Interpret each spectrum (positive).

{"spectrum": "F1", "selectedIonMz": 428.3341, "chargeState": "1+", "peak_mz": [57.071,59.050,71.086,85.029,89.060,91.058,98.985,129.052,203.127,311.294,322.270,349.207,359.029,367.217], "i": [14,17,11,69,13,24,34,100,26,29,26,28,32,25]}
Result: Fragments with one fitting formula: 89.060 C4H9O2+, 85.029 C4H5O2+, 71.086 C5H11+. Formula: undetermined. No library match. Observed at 25.1 min.

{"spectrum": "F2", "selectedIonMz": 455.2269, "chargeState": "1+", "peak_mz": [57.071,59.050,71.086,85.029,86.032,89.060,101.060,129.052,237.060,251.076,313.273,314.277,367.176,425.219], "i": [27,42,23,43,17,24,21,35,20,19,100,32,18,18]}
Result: Fragments with one fitting formula: 101.060 C5H9O2+, 89.060 C4H9O2+, 85.029 C4H5O2+, 71.086 C5H11+, 57.071 C4H9+. Commonly read as 89.060 (polyethylene glycol unit), though other structures fit. Formula: undetermined. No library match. Observed at 25.1 min.

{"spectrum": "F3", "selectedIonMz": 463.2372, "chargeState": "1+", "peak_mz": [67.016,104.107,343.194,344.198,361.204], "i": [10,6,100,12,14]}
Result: Fragments with one fitting formula: 104.107 C5H14NO+. Ranked ion formulas (unconfirmed): C23H35N4O4S+, score 0.16. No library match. Observed at 23.9 min.

{"spectrum": "F4", "selectedIonMz": 379.2837, "chargeState": "1+", "peak_mz": [81.070,95.086,119.086,121.101,133.101,171.117,175.148,185.132,189.164,203.179,245.226,269.226,287.237,379.285], "i": [28,30,23,29,28,22,24,30,28,56,34,78,100,23], "label": ["C6H9+","C7H11+","C9H11+","C9H13+","C10H13+","C13H15+","C13H19+","C14H17+","C14H21+","C15H23+","C18H29+","","","C23H39O4+ (precursor)"]}
Result: Ion formula C23H39O4+; adduct and structure open. (p = 1.00). Observed at 24.8 min.

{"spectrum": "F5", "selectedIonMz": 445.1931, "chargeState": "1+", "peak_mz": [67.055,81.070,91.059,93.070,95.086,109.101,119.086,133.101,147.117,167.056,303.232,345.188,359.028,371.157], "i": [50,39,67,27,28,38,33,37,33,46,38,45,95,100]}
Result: Fragments with one fitting formula: 147.117 C11H15+, 133.101 C10H13+, 119.086 C9H11+, 109.101 C8H13+, 95.086 C7H11+, 93.070 C7H9+, 81.070 C6H9+, 67.055 C5H7+. Formula: undetermined. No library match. Observed at 25.1 min.

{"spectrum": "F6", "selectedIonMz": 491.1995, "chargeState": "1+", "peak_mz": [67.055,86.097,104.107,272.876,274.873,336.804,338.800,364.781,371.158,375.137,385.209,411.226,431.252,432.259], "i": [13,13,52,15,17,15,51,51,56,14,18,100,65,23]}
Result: Fragments with one fitting formula: 104.107 C5H14NO+, 86.097 C5H12N+, 67.055 C5H7+. Commonly read as 104.107 (choline), though other structures fit. Formula: undetermined. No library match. Observed at 23.9 min.

{"spectrum": "F7", "selectedIonMz": 396.3105, "chargeState": "1+", "peak_mz": [67.055,81.070,93.070,95.086,105.070,109.102,119.086,121.101,133.101,135.117,147.117,175.148,189.163,287.237], "i": [63,64,50,64,57,43,60,63,68,50,46,76,46,100], "label": ["C5H7+","C6H9+","C7H9+","C7H11+","C8H9+","C8H13+","C9H11+","C9H13+","C10H13+","C10H15+","C11H15+","C13H19+","",""]}
Result: Ion formula C23H42NO4+; adduct and structure open. (p = 1.00). Observed at 25.0 min.

{"spectrum": "F8", "selectedIonMz": 544.3377, "chargeState": "1+", "peak_mz": [59.050,86.097,101.060,104.107,146.982,184.073,339.289,340.294,485.264], "i": [7,23,5,11,100,29,37,5,21], "label": ["C3H7O+","C5H12N+","C5H9O2+","C5H14NO+","C2H5NaO4P+","","","","C23H43NaO7P+"]}
Result: Probably LPC 18:1, C26H52NO7P, as [M+Na]+. (p = 0.88). Observed at 24.1 min.

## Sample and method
Source: Vulcanidas insolatus
Mass spectrometer: Q Exactive
Preparation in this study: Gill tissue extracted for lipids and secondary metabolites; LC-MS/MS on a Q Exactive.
Material: gill tissue
Title: Bathymodiolus comp
